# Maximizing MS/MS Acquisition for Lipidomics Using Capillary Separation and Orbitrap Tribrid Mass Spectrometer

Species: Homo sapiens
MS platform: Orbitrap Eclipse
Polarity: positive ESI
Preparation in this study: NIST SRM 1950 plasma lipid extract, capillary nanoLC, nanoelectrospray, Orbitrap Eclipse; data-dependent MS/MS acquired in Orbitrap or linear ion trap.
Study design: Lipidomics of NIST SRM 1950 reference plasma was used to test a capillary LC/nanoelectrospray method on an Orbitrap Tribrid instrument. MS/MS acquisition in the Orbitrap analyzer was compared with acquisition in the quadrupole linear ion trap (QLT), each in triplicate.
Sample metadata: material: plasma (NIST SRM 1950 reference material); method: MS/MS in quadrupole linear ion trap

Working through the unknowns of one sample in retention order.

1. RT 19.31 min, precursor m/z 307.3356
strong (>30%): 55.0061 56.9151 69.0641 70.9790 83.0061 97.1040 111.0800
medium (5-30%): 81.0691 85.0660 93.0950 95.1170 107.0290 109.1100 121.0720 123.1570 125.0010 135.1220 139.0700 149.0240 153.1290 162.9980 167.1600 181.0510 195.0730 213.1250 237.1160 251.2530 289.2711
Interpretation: Unknown.

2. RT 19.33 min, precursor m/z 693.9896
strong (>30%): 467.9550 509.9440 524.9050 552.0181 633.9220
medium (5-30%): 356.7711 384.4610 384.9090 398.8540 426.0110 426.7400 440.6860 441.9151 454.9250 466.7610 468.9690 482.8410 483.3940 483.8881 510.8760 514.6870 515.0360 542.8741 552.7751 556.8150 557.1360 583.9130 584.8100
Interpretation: Reads as inorganic or metal-containing ion. Confidence 0.65.

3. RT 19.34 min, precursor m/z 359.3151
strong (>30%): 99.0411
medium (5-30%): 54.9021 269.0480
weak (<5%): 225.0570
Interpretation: Ion formula C21H43O4+; adduct and structure open. A better scan would help confirm this. Much of the strong signal is not assigned to this ion.

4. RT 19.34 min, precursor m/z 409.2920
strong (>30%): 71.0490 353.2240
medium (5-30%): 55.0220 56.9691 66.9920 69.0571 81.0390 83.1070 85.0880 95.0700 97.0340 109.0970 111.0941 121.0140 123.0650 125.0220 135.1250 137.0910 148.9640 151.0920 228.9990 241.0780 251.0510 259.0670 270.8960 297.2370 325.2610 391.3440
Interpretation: No annotation.

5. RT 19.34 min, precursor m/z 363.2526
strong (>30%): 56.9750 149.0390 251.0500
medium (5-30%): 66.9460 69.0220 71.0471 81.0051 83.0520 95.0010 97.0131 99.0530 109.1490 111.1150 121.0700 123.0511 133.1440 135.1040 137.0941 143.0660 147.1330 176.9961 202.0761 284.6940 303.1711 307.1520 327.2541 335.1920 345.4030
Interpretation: Ion formula probably C22H35O4+.

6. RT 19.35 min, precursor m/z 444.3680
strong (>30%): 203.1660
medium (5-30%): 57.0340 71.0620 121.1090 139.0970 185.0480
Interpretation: Ranked ion formulas (unconfirmed): C25H50NO5+, score 0.11.

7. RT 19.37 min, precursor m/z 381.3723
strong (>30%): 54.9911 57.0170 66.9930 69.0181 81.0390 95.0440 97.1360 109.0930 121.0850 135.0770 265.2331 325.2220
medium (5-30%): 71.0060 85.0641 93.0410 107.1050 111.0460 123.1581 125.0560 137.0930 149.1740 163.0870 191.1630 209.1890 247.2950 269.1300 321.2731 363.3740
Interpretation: Ion formula C25H49O2+; adduct and structure open. A better scan would help confirm this. Much of the strong signal is not assigned to this ion.

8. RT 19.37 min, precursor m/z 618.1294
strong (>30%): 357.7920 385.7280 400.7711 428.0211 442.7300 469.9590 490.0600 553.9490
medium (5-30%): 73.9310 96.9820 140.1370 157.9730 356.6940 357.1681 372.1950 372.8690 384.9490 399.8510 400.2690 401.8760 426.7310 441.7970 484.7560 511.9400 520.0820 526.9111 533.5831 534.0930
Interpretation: Reads as inorganic or metal-containing ion. Confidence 0.65.
